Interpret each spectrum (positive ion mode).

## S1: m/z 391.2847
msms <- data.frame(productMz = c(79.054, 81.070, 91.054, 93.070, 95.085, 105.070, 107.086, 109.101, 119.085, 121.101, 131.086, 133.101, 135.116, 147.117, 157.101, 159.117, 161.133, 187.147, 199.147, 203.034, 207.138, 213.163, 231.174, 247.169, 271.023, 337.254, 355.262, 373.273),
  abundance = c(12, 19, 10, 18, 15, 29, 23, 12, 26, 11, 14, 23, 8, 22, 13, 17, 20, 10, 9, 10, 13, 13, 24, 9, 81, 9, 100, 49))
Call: Tentatively cholic acid, CC(CCC(=O)O)C1CCC2C3C(O)CC4CC(O)CCC4(C)C3CC(O)C12C or a related isomer (C24H40O5, [M+H-H2O]+). Elutes at 369 s.
Chance of each structure: 0.18 cholic acid, CC(CCC(=O)O)C1CCC2C3C(O)CC4CC(O)CCC4(C)C3CC(O)C12C as [M+H-H2O]+; 0.06 3beta-Hydroxy-11-oxo-5beta-cholan-24-oic Acid, CC(CCC(=O)O)C1CCC2C3CCC4CC(O)CCC4(C)C3C(=O)CC12C as [M+H]+; 0.04 3alpha,12alpha,15alpha-Trihydroxy-5beta-cholan-24-oic Acid, CC(CCC(=O)O)C1CC(O)C2C3CCC4CC(O)CCC4(C)C3CC(O)C12C as [M+H-H2O]+; 0.03 6a,12a-Dihydroxylithocholic acid, CC(CCC(=O)O)C1CCC2C3CC(O)C4CC(O)CCC4(C)C3CC(O)C12C as [M+H-H2O]+; 0.69 not listed
Peak assignments: m/z 79.054 C6H7+; m/z 81.070 C6H9+; m/z 91.054 C7H7+; m/z 93.070 C7H9+; m/z 95.085 C7H11+; m/z 105.070 C8H9+; m/z 107.086 C8H11+; m/z 109.101 C8H13+; m/z 119.085 C9H11+; m/z 121.101 C9H13+; m/z 131.086 C10H11+; m/z 133.101 C10H13+; m/z 135.116 C10H15+; m/z 147.117 C11H15+; m/z 157.101 C12H13+; m/z 159.117 C12H15+; m/z 161.133 C12H17+; m/z 187.147 C14H19+; m/z 199.147 C15H19+; m/z 207.138 C13H19O2+; m/z 213.163 C16H21+; m/z 231.174 C16H23O+; m/z 247.169 C16H23O2+; m/z 337.254 C24H33O+; m/z 355.262 C24H35O2+; m/z 373.273 C24H37O3+

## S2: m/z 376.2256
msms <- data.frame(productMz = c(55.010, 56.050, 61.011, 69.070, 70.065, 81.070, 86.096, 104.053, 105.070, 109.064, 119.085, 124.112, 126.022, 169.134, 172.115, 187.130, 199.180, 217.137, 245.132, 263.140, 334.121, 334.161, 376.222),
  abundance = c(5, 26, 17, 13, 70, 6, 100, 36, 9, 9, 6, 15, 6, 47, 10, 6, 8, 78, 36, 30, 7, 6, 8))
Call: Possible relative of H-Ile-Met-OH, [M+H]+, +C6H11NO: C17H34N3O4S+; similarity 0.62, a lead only. Low-mass fragments fit 169.134 C9H17N2O+, 124.112 C8H14N+, 119.085 C9H11+, 109.064 C7H9O+, 105.070 C8H9+, 86.096 C5H12N+, 81.070 C6H9+, 70.065 C4H8N+, 69.070 C5H9+, 56.050 C3H6N+. Elutes at 260 s.

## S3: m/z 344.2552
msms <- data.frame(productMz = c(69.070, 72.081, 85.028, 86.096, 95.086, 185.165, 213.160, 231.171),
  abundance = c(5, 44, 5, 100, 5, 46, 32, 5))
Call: Tentatively Val-Leu-Ile, CCC(C)C(NC(=O)C(CC(C)C)NC(=O)C(N)C(C)C)C(=O)O or a related isomer (C17H33N3O4, [M+H]+). Elutes at 255 s.
Chance of each structure for C17H33N3O4 [M+H]+: 0.06 Val-Ile-Ile, CCC(C)C(NC(=O)C(NC(=O)C(N)C(C)C)C(C)CC)C(=O)O; 0.04 Val-Ile-Leu, CCC(C)C(NC(=O)C(N)C(C)C)C(=O)NC(CC(C)C)C(=O)O; 0.03 Val-Leu-Ile, CCC(C)C(NC(=O)C(CC(C)C)NC(=O)C(N)C(C)C)C(=O)O; 0.87 not listed
Peak assignments: m/z 69.070 C5H9+; m/z 72.081 C4H10N+; m/z 85.028 C4H5O2+; m/z 86.096 C5H12N+; m/z 95.086 C7H11+; m/z 185.165 C10H21N2O+; m/z 213.160 C11H21N2O2+; m/z 231.171 C11H23N2O3+

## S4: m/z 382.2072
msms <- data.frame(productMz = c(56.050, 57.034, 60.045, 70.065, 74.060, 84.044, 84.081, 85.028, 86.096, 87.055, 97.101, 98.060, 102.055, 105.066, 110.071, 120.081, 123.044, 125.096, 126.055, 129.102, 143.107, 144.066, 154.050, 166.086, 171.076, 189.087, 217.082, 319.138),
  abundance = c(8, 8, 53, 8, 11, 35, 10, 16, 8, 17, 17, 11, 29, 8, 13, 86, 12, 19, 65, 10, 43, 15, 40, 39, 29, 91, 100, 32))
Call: Low-mass fragments fit 171.076 C7H11N2O3+, 154.050 C7H8NO3+, 144.066 C6H10NO3+, 143.107 C8H15O2+, 126.055 C6H8NO2+, 125.096 C8H13O+, 123.044 C7H7O2+, 120.081 C8H10N+, 110.071 C5H8N3+, 105.066 C3H9N2O2+, 102.055 C4H8NO2+, 98.060 C5H8NO+, 97.101 C7H13+, 87.055 C3H7N2O+, 86.096 C5H12N+, 85.028 C4H5O2+, 84.081 C5H10N+, 84.044 C4H6NO+, 74.060 C3H8NO+, 70.065 C4H8N+, 60.045 C2H6NO+, 57.034 C3H5O+, 56.050 C3H6N+. Elutes at 206 s.

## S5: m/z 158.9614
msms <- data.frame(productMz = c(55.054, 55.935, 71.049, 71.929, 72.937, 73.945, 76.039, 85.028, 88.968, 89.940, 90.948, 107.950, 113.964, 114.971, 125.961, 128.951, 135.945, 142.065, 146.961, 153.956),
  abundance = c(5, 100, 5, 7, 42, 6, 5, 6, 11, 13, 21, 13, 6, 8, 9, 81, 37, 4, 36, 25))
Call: Likely inorganic or metal-containing ion. Elutes at 76 s.

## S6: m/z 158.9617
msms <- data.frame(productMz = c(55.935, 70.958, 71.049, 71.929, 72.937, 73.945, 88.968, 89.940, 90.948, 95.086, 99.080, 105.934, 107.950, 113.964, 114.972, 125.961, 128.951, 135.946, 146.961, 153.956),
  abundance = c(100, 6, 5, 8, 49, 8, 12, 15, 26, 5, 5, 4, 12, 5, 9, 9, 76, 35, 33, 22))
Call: Likely inorganic or metal-containing ion. Elutes at 210 s.

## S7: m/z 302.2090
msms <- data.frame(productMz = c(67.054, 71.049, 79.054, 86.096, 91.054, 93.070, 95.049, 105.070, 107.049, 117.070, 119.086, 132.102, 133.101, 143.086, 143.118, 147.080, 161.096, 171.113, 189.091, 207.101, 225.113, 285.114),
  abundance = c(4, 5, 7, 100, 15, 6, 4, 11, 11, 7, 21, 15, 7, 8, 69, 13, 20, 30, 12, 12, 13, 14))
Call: Ion C14H28N3O4+, likely [M+H]+ of C14H27N3O4; structure open. A better scan would help confirm this. Elutes at 253 s.
Chance of each structure for C14H27N3O4 [M+H]+: 0.14 Gly-Ile-Ile, CCC(C)C(NC(=O)C(NC(=O)CN)C(C)CC)C(=O)O; 0.04 Gly-Leu-Ile, CCC(C)C(NC(=O)C(CC(C)C)NC(=O)CN)C(=O)O; 0.03 Gly-Ile-Leu, CCC(C)C(NC(=O)CN)C(=O)NC(CC(C)C)C(=O)O; 0.79 not listed
Peak assignments: m/z 67.054 C5H7+; m/z 71.049 C4H7O+; m/z 79.054 C6H7+; m/z 86.096 C5H12N+; m/z 91.054 C7H7+; m/z 93.070 C7H9+; m/z 95.049 C6H7O+; m/z 105.070 C8H9+; m/z 107.049 C7H7O+; m/z 117.070 C9H9+; m/z 119.086 C9H11+; m/z 132.102 C6H14NO2+; m/z 133.101 C10H13+; m/z 143.086 C11H11+; m/z 143.118 C7H15N2O+; m/z 147.080 C10H11O+; m/z 161.096 C11H13O+; m/z 171.113 C8H15N2O2+

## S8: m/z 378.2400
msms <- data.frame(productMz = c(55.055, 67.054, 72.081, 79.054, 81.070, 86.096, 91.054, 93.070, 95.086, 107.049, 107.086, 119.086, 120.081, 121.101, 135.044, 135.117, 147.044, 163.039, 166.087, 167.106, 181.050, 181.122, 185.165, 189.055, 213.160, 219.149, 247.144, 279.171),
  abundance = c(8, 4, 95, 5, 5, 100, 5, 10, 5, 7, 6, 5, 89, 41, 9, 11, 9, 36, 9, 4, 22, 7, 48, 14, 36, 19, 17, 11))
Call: Ion C20H32N3O4+, likely [M+H]+ of C20H31N3O4; structure open. A better scan would help confirm this. Elutes at 266 s.
Chance of each structure for C20H31N3O4 [M+H]+: 0.32 Ile-Val-Phe, CCC(C)C(N)C(=O)NC(C(=O)NC(Cc1ccccc1)C(=O)O)C(C)C; 0.03 Leu-Val-Phe, CC(C)CC(N)C(=O)NC(C(=O)NC(Cc1ccccc1)C(=O)O)C(C)C; 0.65 not listed
Peak assignments: m/z 55.055 C4H7+; m/z 67.054 C5H7+; m/z 72.081 C4H10N+; m/z 79.054 C6H7+; m/z 81.070 C6H9+; m/z 86.096 C5H12N+; m/z 91.054 C7H7+; m/z 93.070 C7H9+; m/z 95.086 C7H11+; m/z 107.049 C7H7O+; m/z 107.086 C8H11+; m/z 119.086 C9H11+; m/z 120.081 C8H10N+; m/z 121.101 C9H13+; m/z 135.044 C8H7O2+; m/z 135.117 C10H15+; m/z 147.044 C9H7O2+; m/z 163.039 C9H7O3+; m/z 166.087 C9H12NO2+; m/z 167.106 C10H15O2+; m/z 181.050 C9H9O4+; m/z 181.122 C11H17O2+; m/z 185.165 C10H21N2O+; m/z 189.055 C11H9O3+; m/z 213.160 C11H21N2O2+; m/z 219.149 C13H19N2O+; m/z 247.144 C14H19N2O2+; m/z 279.171 C15H23N2O3+

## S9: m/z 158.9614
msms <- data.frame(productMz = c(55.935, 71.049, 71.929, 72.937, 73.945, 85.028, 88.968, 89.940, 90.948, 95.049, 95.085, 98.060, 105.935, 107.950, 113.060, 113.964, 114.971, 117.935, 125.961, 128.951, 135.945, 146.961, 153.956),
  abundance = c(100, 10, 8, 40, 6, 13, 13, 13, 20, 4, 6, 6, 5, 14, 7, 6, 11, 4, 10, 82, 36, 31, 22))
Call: Likely inorganic or metal-containing ion. Elutes at 105 s.

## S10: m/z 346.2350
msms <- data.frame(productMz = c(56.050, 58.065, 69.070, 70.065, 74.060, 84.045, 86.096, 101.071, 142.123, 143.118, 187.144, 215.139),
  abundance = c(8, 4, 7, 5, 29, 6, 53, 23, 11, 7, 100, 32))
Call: Tentatively Thr-Leu-Ile, CCC(C)C(NC(=O)C(CC(C)C)NC(=O)C(N)C(C)O)C(=O)O or a related isomer (C16H31N3O5, [M+H]+). Elutes at 241 s.
Chance of each structure for C16H31N3O5 [M+H]+: 0.13 Thr-Ile-Ile, CCC(C)C(NC(=O)C(NC(=O)C(N)C(C)O)C(C)CC)C(=O)O; 0.07 Thr-Ile-Leu, CCC(C)C(NC(=O)C(N)C(C)O)C(=O)NC(CC(C)C)C(=O)O; 0.05 Thr-Leu-Ile, CCC(C)C(NC(=O)C(CC(C)C)NC(=O)C(N)C(C)O)C(=O)O; 0.75 not listed
Peak assignments: m/z 56.050 C3H6N+; m/z 58.065 C3H8N+; m/z 69.070 C5H9+; m/z 70.065 C4H8N+; m/z 74.060 C3H8NO+; m/z 84.045 C4H6NO+; m/z 86.096 C5H12N+; m/z 101.071 C4H9N2O+; m/z 142.123 C8H16NO+; m/z 143.118 C7H15N2O+; m/z 187.144 C9H19N2O2+; m/z 215.139 C10H19N2O3+

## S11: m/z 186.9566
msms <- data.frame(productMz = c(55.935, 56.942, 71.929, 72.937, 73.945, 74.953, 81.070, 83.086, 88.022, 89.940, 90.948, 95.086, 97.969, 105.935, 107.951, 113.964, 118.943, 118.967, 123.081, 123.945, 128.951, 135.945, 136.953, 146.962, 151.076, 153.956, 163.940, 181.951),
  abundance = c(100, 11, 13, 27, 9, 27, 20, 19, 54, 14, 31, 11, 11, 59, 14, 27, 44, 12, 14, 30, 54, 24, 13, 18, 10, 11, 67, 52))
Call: Likely inorganic or metal-containing ion. Elutes at 175 s.

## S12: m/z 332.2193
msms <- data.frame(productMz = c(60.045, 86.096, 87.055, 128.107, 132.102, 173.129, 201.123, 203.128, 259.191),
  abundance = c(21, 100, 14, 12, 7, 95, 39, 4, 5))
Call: Tentatively Ser-Ile-Leu, CCC(C)C(NC(=O)C(N)CO)C(=O)NC(CC(C)C)C(=O)O or a related isomer (C15H29N3O5, [M+H]+). Elutes at 248 s.
Chance of each structure for C15H29N3O5 [M+H]+: 0.16 Ser-Ile-Ile, CCC(C)C(NC(=O)C(NC(=O)C(N)CO)C(C)CC)C(=O)O; 0.10 Ser-Ile-Leu, CCC(C)C(NC(=O)C(N)CO)C(=O)NC(CC(C)C)C(=O)O; 0.04 Ser-Leu-Leu, CC(C)CC(NC(=O)C(CC(C)C)NC(=O)C(N)CO)C(=O)O; 0.04 Ser-Leu-Ile, CCC(C)C(NC(=O)C(CC(C)C)NC(=O)C(N)CO)C(=O)O; 0.66 not listed
Peak assignments: m/z 60.045 C2H6NO+; m/z 86.096 C5H12N+; m/z 87.055 C3H7N2O+; m/z 128.107 C7H14NO+; m/z 132.102 C6H14NO2+; m/z 173.129 C8H17N2O2+; m/z 201.123 C9H17N2O3+; m/z 259.191 C14H27O4+

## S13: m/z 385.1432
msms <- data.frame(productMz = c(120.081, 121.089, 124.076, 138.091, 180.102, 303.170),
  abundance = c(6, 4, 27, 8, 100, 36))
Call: Tentative formulas, best first: C17H25N2O6S+ (100% of fragment height). The first would be C17H24N2O6S as [M+H]+. Assuming C17H25N2O6S+: assigned ions: 303.170 C17H23N2O3+, 180.102 C10H14NO2+, 138.091 C8H12NO+, 124.076 C7H10NO+, 120.081 C8H10N+. Elutes at 273 s.

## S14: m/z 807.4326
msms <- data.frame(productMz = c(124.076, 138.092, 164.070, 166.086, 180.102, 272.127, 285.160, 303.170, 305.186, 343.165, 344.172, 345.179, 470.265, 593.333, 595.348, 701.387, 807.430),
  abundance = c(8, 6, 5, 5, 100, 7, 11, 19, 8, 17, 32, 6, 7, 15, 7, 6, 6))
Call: Low-mass fragments fit 138.092 C8H12NO+, 124.076 C7H10NO+. Elutes at 349 s.

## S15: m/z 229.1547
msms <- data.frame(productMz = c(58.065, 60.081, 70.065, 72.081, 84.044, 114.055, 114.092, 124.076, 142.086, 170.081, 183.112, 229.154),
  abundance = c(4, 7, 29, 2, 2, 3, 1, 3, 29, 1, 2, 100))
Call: Tentatively Tmap, CC(C(=O)N1CCCC1C(=O)[O-])[N+](C)(C)C (C11H21N2O3, [M]+). Class: Carboxylic acids and derivatives. Elutes at 64 s.
Chance of each structure for C11H20N2O3 [M]+: 0.70 Tmap, CC(C(=O)N1CCCC1C(=O)[O-])[N+](C)(C)C; 0.30 not listed
Peak assignments: m/z 58.065 C3H8N+; m/z 60.081 C3H10N+; m/z 70.065 C4H8N+; m/z 72.081 C4H10N+; m/z 84.044 C4H6NO+; m/z 114.055 C5H8NO2+; m/z 114.092 C6H12NO+; m/z 124.076 C7H10NO+; m/z 142.086 C7H12NO2+; m/z 170.081 C8H12NO3+; m/z 183.112 C9H15N2O2+; m/z 229.154 C11H21N2O3+ (precursor)

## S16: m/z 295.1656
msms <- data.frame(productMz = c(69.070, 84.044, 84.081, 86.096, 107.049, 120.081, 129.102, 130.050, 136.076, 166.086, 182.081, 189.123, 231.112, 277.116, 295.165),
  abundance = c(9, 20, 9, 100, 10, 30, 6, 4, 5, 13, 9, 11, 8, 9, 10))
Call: Tentatively H-Leu-Tyr-OH, CC(C)CC(N)C(=O)NC(Cc1ccc(O)cc1)C(=O)O or a related isomer (C15H22N2O4, [M+H]+). Elutes at 194 s.
Chance of each structure for C15H22N2O4 [M+H]+: 0.54 H-Leu-Tyr-OH, CC(C)CC(N)C(=O)NC(Cc1ccc(O)cc1)C(=O)O; 0.11 Ile-Tyr, CCC(C)C(N)C(=O)NC(Cc1ccc(O)cc1)C(=O)O; 0.35 not listed
Peak assignments: m/z 69.070 C5H9+; m/z 84.044 C4H6NO+; m/z 84.081 C5H10N+; m/z 86.096 C5H12N+; m/z 107.049 C7H7O+; m/z 120.081 C8H10N+; m/z 129.102 C6H13N2O+; m/z 130.050 C5H8NO3+; m/z 136.076 C8H10NO+; m/z 166.086 C9H12NO2+; m/z 182.081 C9H12NO3+; m/z 189.123 C8H17N2O3+; m/z 231.112 C13H15N2O2+; m/z 295.165 C15H23N2O4+ (precursor)

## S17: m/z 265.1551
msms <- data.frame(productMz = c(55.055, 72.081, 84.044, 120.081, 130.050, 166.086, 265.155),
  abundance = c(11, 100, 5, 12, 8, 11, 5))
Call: [M+H]+ of C14H20N2O3; probably Valylphenylalanine, CC(C)C(N)C(=O)NC(Cc1ccccc1)C(=O)O or a near isomer. Elutes at 222 s.
Chance of each structure for C14H20N2O3 [M+H]+: 0.72 Valylphenylalanine, CC(C)C(N)C(=O)NC(Cc1ccccc1)C(=O)O; 0.28 not listed
Peak assignments: m/z 55.055 C4H7+; m/z 72.081 C4H10N+; m/z 84.044 C4H6NO+; m/z 120.081 C8H10N+; m/z 130.050 C5H8NO3+; m/z 166.086 C9H12NO2+; m/z 265.155 C14H21N2O3+ (precursor)

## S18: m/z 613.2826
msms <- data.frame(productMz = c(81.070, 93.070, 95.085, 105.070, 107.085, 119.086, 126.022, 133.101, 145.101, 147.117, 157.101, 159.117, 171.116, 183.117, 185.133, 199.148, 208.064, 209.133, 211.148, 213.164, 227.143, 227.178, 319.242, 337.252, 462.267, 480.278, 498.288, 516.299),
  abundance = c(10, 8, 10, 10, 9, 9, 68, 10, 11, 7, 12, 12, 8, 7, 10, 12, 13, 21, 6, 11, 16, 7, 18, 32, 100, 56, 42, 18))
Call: Composition C26H49N2O10S2+; not identified further. Class: Steroids and steroid derivatives. Elutes at 335 s.
Peak assignments: m/z 81.070 C6H9+; m/z 93.070 C7H9+; m/z 95.085 C7H11+; m/z 105.070 C8H9+; m/z 107.085 C8H11+; m/z 119.086 C9H11+; m/z 126.022 C2H8NO3S+; m/z 133.101 C10H13+; m/z 145.101 C11H13+; m/z 147.117 C11H15+; m/z 157.101 C12H13+; m/z 159.117 C12H15+; m/z 171.116 C13H15+; m/z 183.117 C14H15+; m/z 185.133 C14H17+; m/z 199.148 C15H19+; m/z 208.064 C7H14NO4S+; m/z 211.148 C16H19+; m/z 213.164 C16H21+; m/z 227.143 C16H19O+; m/z 516.299 C26H46NO7S+

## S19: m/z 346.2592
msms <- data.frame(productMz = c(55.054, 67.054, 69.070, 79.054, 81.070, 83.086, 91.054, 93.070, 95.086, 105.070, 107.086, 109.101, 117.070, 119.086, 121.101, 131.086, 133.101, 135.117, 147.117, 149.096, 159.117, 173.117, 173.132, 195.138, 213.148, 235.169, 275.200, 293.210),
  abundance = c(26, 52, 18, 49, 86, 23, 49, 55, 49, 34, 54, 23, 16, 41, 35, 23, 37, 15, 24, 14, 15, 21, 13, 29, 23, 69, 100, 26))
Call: A weak lead: FA 18:2;O3, C18H32O5, [M+NH4]+. Elutes at 330 s.
Peak assignments: m/z 55.054 C4H7+; m/z 67.054 C5H7+; m/z 69.070 C5H9+; m/z 79.054 C6H7+; m/z 81.070 C6H9+; m/z 83.086 C6H11+; m/z 91.054 C7H7+; m/z 93.070 C7H9+; m/z 95.086 C7H11+; m/z 105.070 C8H9+; m/z 107.086 C8H11+; m/z 109.101 C8H13+; m/z 117.070 C9H9+; m/z 119.086 C9H11+; m/z 121.101 C9H13+; m/z 131.086 C10H11+; m/z 133.101 C10H13+; m/z 135.117 C10H15+; m/z 147.117 C11H15+; m/z 149.096 C10H13O+; m/z 159.117 C12H15+; m/z 173.117 C9H17O3+; m/z 173.132 C13H17+; m/z 213.148 C12H21O3+; m/z 235.169 C15H23O2+; m/z 275.200 C18H27O2+; m/z 293.210 C18H29O3+

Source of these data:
Source: Mus musculus
Mass spectrometer: Q Exactive
Material: feces
Extract: methanol-water (4:1)
Health: healthy
Time: day 61
Method: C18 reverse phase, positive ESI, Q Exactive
Treatment: normal chow diet (control)
Project: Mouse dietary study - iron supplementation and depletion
